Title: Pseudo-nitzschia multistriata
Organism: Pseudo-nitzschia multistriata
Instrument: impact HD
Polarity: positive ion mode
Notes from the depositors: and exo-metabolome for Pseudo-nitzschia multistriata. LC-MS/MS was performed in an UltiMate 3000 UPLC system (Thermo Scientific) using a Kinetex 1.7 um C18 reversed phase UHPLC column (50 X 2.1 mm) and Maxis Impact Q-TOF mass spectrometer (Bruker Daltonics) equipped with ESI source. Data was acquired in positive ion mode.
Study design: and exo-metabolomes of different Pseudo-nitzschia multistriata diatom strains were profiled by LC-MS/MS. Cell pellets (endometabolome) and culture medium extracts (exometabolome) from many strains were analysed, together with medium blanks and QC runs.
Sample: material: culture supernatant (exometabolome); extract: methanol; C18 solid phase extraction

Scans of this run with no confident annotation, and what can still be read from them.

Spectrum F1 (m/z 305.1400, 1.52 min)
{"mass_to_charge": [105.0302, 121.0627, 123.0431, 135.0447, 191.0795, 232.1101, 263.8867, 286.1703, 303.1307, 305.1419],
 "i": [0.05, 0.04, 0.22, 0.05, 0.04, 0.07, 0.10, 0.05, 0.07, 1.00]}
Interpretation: Unassigned.

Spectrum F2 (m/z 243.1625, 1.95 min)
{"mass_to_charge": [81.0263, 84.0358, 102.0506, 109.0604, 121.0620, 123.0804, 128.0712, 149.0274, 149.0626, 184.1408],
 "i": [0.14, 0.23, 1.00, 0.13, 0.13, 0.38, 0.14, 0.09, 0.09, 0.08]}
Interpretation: Unassigned.

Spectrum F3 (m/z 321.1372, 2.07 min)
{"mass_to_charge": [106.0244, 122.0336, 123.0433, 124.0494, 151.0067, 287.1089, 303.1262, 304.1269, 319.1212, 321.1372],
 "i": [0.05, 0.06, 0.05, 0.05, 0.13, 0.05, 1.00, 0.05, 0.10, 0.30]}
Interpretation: Neutral losses: H2O to 303.1262. Tentative formulas, best first: C14H25O6S+ (score 0.17, explains 33%).

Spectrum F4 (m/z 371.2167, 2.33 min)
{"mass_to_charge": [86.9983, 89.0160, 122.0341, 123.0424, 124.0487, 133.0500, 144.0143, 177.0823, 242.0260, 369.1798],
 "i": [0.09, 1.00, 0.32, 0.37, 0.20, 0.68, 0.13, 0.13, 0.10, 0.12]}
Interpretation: Fragments with one fitting formula: 133.0500 C5H9O4+.

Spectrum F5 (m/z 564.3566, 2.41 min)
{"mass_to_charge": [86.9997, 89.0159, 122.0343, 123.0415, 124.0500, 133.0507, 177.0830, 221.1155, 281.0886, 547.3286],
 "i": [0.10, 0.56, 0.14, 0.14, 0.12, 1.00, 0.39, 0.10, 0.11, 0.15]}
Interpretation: Neutral losses: NH3 to 547.3286. Fragments with one fitting formula: 133.0507 C6H5N4+, 124.0500 C5H6N3O+.

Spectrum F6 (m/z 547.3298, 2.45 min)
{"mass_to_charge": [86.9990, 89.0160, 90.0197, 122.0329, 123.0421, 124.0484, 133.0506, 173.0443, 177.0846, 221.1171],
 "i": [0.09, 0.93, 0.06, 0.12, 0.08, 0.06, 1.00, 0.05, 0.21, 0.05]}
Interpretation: Fragments with one fitting formula: 173.0443 C7H9O5+, 133.0506 C6H5N4+.

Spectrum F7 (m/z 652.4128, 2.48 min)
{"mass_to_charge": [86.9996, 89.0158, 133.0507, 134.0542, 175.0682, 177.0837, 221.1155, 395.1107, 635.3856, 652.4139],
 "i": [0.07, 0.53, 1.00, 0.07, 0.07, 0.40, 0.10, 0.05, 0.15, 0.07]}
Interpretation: Neutral losses: NH3 to 635.3856. Fragments with one fitting formula: 133.0507 C6H5N4+.

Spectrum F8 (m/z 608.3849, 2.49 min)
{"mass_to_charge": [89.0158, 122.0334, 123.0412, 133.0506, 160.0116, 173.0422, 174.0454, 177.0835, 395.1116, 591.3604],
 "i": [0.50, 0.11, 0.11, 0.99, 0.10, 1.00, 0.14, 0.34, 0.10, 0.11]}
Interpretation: Fragments with one fitting formula: 133.0506 C6H5N4+.

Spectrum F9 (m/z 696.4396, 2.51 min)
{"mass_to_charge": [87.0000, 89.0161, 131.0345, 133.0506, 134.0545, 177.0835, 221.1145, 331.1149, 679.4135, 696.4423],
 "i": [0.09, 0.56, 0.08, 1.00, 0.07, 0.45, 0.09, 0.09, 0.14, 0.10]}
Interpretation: Neutral losses: NH3 to 679.4135. Fragments with one fitting formula: 133.0506 C6H5N4+.

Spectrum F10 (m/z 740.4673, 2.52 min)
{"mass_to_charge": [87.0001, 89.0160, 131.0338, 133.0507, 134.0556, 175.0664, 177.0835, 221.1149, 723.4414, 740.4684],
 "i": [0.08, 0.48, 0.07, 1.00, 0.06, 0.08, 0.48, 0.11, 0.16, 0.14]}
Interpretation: Fragments with one fitting formula: 133.0507 C6H5N4+, 131.0338 C5H7O4+.

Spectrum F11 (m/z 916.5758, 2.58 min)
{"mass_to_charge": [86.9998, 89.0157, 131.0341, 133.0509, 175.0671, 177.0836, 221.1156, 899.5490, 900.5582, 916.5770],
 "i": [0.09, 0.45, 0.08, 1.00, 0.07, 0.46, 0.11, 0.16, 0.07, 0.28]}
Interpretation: Neutral losses: NH3 to 899.5490. Fragments with one fitting formula: 133.0509 C6H5N4+, 131.0341 C5H7O4+.

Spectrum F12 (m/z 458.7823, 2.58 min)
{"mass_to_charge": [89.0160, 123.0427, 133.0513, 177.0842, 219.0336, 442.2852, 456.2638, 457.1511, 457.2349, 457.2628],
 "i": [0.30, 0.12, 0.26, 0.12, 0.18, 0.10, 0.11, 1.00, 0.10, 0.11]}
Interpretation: Fragments with one fitting formula: 133.0513 C6H5N4+.

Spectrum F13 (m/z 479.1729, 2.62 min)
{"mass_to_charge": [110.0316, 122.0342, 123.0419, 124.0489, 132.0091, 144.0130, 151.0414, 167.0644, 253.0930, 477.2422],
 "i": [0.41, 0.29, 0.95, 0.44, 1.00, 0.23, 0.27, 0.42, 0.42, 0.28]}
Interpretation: Unknown.

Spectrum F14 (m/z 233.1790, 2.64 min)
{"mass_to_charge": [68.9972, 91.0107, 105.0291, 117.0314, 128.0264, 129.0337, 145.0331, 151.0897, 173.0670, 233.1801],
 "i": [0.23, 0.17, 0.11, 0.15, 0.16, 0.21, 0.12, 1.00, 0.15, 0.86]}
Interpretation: Unassigned.

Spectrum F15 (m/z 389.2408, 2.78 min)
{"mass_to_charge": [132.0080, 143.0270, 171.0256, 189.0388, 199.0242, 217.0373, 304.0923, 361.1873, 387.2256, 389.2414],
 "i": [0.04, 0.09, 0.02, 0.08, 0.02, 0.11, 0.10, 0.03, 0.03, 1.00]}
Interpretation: Unassigned.
